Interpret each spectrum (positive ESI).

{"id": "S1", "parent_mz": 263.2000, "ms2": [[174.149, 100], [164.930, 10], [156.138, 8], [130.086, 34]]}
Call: Unassigned. tR 3.0 min.

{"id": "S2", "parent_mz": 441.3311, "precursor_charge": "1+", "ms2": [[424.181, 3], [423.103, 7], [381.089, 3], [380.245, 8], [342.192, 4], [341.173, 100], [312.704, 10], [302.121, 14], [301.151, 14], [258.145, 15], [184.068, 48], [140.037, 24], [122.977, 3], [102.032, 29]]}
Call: The ion is C24H45N2O5+. A better scan would help confirm this. Some main peaks are unassigned, so the spectrum may be mixed. tR 3.0 min.

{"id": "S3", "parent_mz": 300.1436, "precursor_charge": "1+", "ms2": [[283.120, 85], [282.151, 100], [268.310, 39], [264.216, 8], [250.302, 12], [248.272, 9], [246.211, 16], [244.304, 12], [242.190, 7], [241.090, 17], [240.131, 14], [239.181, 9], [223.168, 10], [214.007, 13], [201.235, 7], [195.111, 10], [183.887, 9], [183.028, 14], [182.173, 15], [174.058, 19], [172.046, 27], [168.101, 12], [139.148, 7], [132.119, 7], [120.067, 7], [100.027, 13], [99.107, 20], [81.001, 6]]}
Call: Precursor loses C5H8O4 to 168.101. Small ions: 139.148 C10H19+. tR 3.2 min.

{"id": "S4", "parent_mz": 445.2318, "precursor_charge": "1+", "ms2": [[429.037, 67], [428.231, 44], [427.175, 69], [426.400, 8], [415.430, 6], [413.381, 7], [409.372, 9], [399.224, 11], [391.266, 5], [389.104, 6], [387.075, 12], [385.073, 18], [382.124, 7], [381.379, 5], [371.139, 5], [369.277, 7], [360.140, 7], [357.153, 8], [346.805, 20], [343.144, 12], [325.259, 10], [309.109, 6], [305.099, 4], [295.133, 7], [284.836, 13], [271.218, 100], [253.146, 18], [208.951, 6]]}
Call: Tentative composition C24H33N2O6+. tR 3.5 min.

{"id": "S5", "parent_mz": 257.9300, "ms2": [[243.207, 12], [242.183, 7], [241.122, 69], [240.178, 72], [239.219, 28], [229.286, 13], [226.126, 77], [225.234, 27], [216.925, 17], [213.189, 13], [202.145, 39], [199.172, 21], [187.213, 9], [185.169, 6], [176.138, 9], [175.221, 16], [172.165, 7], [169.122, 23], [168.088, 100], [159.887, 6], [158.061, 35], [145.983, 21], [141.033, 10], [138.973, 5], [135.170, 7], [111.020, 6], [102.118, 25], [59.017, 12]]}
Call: Unassigned. tR 3.7 min.

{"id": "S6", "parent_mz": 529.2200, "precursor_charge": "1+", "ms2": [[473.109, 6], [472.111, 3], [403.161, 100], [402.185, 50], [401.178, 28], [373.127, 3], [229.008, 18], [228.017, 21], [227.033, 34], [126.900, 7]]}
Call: Tentative formulas, best first: C24H37N2O9S+ 0.16. tR 4.4 min.

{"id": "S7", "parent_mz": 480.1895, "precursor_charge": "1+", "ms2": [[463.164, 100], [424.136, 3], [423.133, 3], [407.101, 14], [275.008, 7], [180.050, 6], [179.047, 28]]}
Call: Precursor loses NH3 to 463.164. tR 4.5 min.

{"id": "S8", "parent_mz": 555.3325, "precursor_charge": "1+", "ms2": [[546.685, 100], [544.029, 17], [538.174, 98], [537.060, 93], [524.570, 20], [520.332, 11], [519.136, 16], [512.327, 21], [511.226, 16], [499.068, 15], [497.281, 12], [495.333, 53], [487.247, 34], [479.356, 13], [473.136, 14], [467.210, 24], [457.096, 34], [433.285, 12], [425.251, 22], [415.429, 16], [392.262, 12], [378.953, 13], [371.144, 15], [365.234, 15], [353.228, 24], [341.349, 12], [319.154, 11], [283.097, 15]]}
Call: Precursor loses HNCO to 512.327. tR 5.7 min.

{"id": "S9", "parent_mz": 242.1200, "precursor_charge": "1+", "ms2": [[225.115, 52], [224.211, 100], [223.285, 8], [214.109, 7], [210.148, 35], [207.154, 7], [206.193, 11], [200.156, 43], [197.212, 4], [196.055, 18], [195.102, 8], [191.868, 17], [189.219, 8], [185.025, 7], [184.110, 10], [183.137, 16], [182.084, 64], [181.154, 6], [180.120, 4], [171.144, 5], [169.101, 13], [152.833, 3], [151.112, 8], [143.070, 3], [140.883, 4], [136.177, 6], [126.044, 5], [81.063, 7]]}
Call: Small ions: 151.112 C10H15O+. tR 7.1 min.

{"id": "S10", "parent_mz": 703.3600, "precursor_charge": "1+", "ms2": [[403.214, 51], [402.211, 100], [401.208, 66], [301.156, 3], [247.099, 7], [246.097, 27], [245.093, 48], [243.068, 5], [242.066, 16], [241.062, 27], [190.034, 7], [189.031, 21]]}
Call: Tentative composition C35H59O10P2+. The selected precursor is its M+2 isotope peak. tR 8.5 min.

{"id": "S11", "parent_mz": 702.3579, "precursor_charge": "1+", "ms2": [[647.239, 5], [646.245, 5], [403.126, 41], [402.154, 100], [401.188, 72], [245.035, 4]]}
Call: Tentative composition C35H59O10P2+. The selected precursor is its M+1 isotope peak. tR 8.6 min.

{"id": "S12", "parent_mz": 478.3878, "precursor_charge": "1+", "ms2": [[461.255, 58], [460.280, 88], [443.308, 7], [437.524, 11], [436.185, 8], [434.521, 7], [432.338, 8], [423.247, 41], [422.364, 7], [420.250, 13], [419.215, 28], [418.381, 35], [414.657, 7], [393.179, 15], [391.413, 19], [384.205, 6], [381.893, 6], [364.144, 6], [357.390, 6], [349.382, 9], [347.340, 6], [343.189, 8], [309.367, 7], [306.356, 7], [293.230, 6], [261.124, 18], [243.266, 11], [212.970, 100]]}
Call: Tentative composition C29H52NO4+. Some main peaks are unassigned, so the spectrum may be mixed. tR 11.3 min.

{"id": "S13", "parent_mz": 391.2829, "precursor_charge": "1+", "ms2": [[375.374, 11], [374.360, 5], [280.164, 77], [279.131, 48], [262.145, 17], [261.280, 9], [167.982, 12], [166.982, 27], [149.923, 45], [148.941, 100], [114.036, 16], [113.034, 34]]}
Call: Tentative composition C24H39O4+. A better scan would help confirm this. Some main peaks are unassigned, so the spectrum may be mixed. tR 11.8 min.

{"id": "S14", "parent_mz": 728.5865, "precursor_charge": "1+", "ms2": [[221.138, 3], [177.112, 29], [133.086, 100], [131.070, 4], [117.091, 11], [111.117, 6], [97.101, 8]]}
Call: Tentatively CCCCCCCCCCCCCCCCCCOCCOCCOCCOCCOCCOCCOCCOCCOCCOCCO or a related isomer (C38H78O11, [M+NH4]+). Confidence 0.63. tR 12.0 min.
Chance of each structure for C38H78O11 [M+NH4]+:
  CCCCCCCCCCCCCCCCCCOCCOCCOCCOCCOCCOCCOCCOCCOCCOCCO 0.63
  other 0.37
Fragment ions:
  131.070: C6H11O3+
  117.091: C6H13O2+
  111.117: C8H15+
  97.101: C7H13+

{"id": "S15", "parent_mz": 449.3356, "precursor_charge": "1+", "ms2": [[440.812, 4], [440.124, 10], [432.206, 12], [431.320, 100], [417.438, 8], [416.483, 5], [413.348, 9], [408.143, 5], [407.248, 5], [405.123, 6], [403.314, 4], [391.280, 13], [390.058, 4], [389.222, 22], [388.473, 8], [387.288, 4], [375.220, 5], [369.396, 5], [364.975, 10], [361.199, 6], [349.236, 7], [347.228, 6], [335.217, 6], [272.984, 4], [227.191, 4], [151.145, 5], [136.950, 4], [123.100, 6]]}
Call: Tentative composition C26H45N2O4+. tR 13.5 min.

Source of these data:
Mass spectrometer: LTQ Velos ETD
Study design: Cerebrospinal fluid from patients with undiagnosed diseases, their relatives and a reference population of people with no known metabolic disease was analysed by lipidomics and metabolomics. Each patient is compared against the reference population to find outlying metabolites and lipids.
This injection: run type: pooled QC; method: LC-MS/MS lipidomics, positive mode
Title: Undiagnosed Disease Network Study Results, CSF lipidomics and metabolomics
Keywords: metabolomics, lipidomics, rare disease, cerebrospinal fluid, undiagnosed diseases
